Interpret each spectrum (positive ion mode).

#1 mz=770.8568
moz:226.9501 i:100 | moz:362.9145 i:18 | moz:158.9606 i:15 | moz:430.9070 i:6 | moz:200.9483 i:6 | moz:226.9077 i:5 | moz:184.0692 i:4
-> Reads as salt cluster ion (C11H7O18F6Na10+). Eluted at 576 s.

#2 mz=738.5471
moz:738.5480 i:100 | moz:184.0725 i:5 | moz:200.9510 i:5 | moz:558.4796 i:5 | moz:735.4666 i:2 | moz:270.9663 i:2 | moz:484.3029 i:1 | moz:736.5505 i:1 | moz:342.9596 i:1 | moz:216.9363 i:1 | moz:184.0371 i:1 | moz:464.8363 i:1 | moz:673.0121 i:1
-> Best ion formula, uncertain: C42H77NO7P+. This scan alone may not settle the call. Eluted at 508 s.

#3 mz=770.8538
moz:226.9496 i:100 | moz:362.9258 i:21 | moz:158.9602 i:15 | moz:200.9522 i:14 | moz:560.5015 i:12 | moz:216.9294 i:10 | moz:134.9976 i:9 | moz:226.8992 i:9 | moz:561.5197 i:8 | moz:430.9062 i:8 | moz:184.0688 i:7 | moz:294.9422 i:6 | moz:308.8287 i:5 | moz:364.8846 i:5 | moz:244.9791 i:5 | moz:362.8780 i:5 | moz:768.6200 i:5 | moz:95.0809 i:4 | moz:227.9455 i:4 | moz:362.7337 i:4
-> Reads as salt cluster ion (C11H7O18F6Na10+). Eluted at 562 s.

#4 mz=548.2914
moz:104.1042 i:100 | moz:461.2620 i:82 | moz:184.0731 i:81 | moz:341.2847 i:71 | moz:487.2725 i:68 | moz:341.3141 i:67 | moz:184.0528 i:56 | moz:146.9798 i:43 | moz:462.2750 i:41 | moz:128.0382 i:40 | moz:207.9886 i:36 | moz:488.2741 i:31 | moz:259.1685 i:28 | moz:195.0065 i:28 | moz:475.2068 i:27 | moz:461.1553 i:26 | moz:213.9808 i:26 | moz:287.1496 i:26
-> Best ion formula, uncertain: C24H48NNaO9P+. This scan alone may not settle the call. Eluted at 396 s.
Peak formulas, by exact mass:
- 146.9798 C3HNO6+•
- 259.1685 C17H23O2+
- 287.1496 C14H23O6+
- 475.2068 C20H37NaO9P+ (loss of C4H11N)

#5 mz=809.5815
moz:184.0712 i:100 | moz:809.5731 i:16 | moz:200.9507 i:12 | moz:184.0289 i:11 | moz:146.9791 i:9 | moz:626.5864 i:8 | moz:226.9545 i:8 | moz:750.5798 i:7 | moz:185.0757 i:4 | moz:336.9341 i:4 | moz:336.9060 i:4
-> Best ion formula, uncertain: C45H82N2O8P+. This scan alone may not settle the call. Eluted at 501 s.

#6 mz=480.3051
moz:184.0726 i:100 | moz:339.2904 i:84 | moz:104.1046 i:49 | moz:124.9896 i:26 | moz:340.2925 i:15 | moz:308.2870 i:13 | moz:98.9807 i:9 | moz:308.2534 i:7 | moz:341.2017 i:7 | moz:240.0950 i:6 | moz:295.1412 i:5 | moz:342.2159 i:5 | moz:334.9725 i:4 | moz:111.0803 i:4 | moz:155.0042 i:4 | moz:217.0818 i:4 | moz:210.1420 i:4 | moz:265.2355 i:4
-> Ion formula C23H47NO7P+; adduct and structure open. This scan alone may not settle the call. Eluted at 362 s.
Peak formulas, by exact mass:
- 111.0803 C7H11O+
- 184.0726 C5H15NO4P+
- 217.0818 C6H18O6P+
- 339.2904 C21H39O3+

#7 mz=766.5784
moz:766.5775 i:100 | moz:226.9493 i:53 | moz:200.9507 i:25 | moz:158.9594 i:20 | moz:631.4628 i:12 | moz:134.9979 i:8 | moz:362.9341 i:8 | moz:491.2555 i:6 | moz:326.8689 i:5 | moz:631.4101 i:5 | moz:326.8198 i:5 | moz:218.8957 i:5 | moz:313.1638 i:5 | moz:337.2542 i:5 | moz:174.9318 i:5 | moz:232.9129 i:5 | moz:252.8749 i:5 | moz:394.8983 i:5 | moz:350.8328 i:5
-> Best ion formula, uncertain: C44H81NO7P+. This scan alone may not settle the call. Eluted at 538 s.

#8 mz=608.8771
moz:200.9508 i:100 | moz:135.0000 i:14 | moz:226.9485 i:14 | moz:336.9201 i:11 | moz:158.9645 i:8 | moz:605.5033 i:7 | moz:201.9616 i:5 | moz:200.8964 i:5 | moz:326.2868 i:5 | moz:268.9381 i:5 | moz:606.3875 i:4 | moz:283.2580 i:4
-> Reads as inorganic or metal-containing ion. Eluted at 524 s.

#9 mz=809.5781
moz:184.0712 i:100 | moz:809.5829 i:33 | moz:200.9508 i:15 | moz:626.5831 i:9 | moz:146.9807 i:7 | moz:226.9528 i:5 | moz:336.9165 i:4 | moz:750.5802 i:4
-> Best ion formula, uncertain: C45H82N2O8P+. This scan alone may not settle the call. Eluted at 505 s.

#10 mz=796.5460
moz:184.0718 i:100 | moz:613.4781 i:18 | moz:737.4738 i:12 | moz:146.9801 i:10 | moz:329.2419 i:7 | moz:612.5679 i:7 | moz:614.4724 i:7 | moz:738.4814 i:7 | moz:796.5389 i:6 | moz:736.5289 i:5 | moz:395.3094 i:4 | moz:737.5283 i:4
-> C44H79NO9P+; most likely C44H78NO9P as [M+H]+. No structure assigned. This scan alone may not settle the call. Eluted at 484 s.
Peak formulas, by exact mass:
- 184.0718 C5H15NO4P+
- 612.5679 C41H74NO2+
- 736.5289 C42H75NO7P+ (loss of C2H4O2)
- 737.4738 C41H70O9P+ (loss of C3H9N)
- 796.5389 C44H79NO9P+ precursor

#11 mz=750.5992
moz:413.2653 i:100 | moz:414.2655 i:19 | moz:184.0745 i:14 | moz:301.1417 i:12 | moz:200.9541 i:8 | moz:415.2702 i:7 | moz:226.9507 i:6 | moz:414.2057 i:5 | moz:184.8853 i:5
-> Ranked ion formulas (unconfirmed): C48H80NO5+ (60% of fragment height). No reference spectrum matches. Eluted at 496 s.

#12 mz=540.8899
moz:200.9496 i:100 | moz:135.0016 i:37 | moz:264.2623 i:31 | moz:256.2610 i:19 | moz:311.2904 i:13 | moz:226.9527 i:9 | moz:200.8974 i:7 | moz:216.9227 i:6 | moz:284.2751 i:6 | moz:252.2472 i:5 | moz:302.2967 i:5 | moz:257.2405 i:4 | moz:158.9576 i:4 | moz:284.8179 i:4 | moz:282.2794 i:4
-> Reads as inorganic or metal-containing ion. Eluted at 560 s.

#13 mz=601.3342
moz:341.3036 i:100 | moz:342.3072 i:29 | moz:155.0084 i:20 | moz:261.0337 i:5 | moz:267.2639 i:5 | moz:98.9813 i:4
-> Likely the lipid LPI 18:0 (C27H53O12P, [M+H]+). This scan alone may not settle the call. Eluted at 399 s.
Peak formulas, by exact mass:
- 341.3036 C21H41O3+

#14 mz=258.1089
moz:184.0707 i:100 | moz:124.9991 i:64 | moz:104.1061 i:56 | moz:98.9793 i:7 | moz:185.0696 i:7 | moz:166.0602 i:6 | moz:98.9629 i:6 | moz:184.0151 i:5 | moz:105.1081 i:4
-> Ion formula C8H21NO6P+; adduct and structure open. This scan alone may not settle the call. Eluted at 19 s.
Peak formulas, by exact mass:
- 104.1061 C5H14NO+
- 124.9991 C2H6O4P+

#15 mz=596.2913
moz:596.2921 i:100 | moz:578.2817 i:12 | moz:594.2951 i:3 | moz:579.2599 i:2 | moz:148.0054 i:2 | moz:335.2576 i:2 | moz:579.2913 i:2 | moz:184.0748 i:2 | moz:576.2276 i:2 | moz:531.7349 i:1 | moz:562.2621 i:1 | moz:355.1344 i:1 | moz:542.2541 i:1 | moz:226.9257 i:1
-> Mass differences fit H2O to 578.2817. Ranked ion formulas (unconfirmed): C34H41F3N3OS+ (72% of fragment height). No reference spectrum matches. Eluted at 297 s.

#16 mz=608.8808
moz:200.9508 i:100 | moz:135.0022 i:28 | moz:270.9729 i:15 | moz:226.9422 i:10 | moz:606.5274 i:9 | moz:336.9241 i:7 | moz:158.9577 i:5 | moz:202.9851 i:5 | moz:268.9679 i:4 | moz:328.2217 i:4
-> Reads as inorganic or metal-containing ion. Eluted at 574 s.

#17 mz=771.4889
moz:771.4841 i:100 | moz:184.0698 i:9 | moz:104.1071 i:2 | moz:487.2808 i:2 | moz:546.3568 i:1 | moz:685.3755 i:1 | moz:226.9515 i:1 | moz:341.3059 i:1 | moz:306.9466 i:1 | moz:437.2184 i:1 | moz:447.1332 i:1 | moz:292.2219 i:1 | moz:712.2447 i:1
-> A weak lead: PS 34:5, C40H68NO10P, [M+NH4]+. This scan alone may not settle the call. Eluted at 385 s.
Peak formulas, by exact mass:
- 104.1071 C5H14NO+
- 546.3568 C28H53NO7P+
- 771.4841 C40H72N2O10P+ precursor

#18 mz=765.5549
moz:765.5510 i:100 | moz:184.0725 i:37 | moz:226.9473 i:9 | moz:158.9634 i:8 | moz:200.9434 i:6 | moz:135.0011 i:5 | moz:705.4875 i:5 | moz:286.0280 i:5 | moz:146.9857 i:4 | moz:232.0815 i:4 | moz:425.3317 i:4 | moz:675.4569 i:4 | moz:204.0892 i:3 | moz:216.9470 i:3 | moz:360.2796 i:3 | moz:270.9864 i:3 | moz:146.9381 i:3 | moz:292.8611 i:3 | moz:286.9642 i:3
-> Likely the lipid SM 38:6;O3 (C43H77N2O7P, [M+H]+). Eluted at 505 s.
Peak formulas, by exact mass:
- 184.0725 C5H15NO4P+
- 705.4875 C41H70O7P+ (loss of C2H8N2)
- 765.5510 C43H78N2O7P+ precursor

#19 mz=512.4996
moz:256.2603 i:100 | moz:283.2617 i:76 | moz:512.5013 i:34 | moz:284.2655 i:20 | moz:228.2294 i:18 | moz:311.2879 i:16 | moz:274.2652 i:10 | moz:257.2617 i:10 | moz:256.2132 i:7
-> Ion formula C32H66NO3+; adduct and structure open. This scan alone may not settle the call. Some main peaks are unassigned, so the spectrum may be mixed. Eluted at 458 s.

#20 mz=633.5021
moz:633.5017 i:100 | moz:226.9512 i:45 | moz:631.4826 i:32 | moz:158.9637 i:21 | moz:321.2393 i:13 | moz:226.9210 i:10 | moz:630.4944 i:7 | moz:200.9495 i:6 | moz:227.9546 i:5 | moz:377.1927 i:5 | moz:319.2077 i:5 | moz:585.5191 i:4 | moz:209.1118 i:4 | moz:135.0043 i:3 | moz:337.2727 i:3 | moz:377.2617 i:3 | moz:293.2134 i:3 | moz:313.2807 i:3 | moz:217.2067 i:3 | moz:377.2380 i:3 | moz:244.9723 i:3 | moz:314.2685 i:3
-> Best ion formula, uncertain: C37H70NaO6+. This scan alone may not settle the call. Eluted at 551 s.

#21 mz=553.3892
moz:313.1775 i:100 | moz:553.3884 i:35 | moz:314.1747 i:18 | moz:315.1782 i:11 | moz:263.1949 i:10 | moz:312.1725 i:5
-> Ion formula C30H58NaO5S+; adduct and structure open. Another ion of the same compound would help confirm this. Some main peaks are unassigned, so the spectrum may be mixed. Eluted at 530 s.

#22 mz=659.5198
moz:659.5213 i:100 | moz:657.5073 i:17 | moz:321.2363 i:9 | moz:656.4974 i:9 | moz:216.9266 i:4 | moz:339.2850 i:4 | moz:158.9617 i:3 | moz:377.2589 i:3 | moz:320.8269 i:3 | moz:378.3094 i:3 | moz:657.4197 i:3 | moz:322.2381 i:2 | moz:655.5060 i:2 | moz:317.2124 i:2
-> Ion formula C39H72NaO6+; adduct and structure open. This scan alone may not settle the call. Eluted at 551 s.

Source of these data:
Source given for the study: animalia
Acquired on: maXis
Preparation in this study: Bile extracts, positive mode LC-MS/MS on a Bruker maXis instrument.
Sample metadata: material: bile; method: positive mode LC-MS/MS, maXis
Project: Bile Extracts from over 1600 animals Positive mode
